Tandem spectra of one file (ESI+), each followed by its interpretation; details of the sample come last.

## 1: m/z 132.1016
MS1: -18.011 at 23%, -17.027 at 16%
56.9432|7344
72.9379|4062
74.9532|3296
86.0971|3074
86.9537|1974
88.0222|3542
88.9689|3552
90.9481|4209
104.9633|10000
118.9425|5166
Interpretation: Composition C6H14NO2+; not identified further. Some main peaks are unassigned, so the spectrum may be mixed. tR 18.6 min. Energy setting: 30.

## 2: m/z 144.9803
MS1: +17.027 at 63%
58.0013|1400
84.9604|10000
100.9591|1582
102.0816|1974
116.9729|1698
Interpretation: Reads as inorganic or metal-containing ion. (p = 0.80). tR 18.6 min. Energy setting: 30.

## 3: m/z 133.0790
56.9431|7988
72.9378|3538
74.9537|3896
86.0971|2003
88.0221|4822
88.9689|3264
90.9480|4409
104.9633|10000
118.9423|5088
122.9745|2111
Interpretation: Reads as inorganic or metal-containing ion. (p = 0.80). tR 18.7 min. Energy setting: 30.

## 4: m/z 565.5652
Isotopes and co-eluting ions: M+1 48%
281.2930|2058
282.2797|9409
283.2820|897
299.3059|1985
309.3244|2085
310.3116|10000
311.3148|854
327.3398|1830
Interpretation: [M+H]+ of C36H72N2O2; probably N-[2-(hexadecanoylamino)ethyl]octadecanamide, CCCCCCCCCCCCCCCCCC(=O)NCCNC(=O)CCCCCCCCCCCCCCC or a near isomer. Class: Fatty Acyls. (p = 0.73). tR 18.7 min. Energy setting: 30.
Possible structures for C36H72N2O2 [M+H]+ (probability): N-[2-(hexadecanoylamino)ethyl]octadecanamide, CCCCCCCCCCCCCCCCCC(=O)NCCNC(=O)CCCCCCCCCCCCCCC: 0.73; other: 0.27
Assigned peaks: 310.3116: C20H40NO+; 299.3059: C18H39N2O+; 282.2797: C18H36NO+

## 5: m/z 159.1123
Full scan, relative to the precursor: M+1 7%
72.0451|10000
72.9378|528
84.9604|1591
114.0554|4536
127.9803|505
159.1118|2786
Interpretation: Tentatively N,N-dimethylmorpholine-4-carboxamide, CN(C)C(=O)N1CCOCC1 (C7H14N2O2, [M+H]+). (p = 0.55). tR 18.7 min. Energy setting: 30.
Possible structures for C7H14N2O2 [M+H]+ (probability): N,N-dimethylmorpholine-4-carboxamide, CN(C)C(=O)N1CCOCC1: 0.55; other: 0.45
Assigned peaks: 159.1118: precursor; 114.0554: C5H8NO2+ loss of C2H7N; 72.0451: C3H6NO+ loss of C4H9NO

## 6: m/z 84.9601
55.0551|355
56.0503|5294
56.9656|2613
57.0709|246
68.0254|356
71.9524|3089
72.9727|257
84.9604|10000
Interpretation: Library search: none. No confident formula. Mass differences fit CO to 56.9656. tR 18.7 min. Energy setting: 30.

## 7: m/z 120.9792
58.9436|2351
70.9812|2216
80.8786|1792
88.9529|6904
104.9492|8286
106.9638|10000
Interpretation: Reads as inorganic or metal-containing ion. (p = 0.80). tR 18.7 min. Energy setting: 30.

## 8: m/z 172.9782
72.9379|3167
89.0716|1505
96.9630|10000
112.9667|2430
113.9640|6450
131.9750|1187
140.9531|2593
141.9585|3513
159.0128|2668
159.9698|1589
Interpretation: Reads as inorganic or metal-containing ion. (p = 0.80). tR 18.7 min. Energy setting: 30.

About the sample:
Sample origin: Homo sapiens
MS platform: Agilent 6545 QTOF
Extract: 80% methanol
Material: breast cancer cells
Strain: MDA-MB-231
Genotype: control (empty vector)
Run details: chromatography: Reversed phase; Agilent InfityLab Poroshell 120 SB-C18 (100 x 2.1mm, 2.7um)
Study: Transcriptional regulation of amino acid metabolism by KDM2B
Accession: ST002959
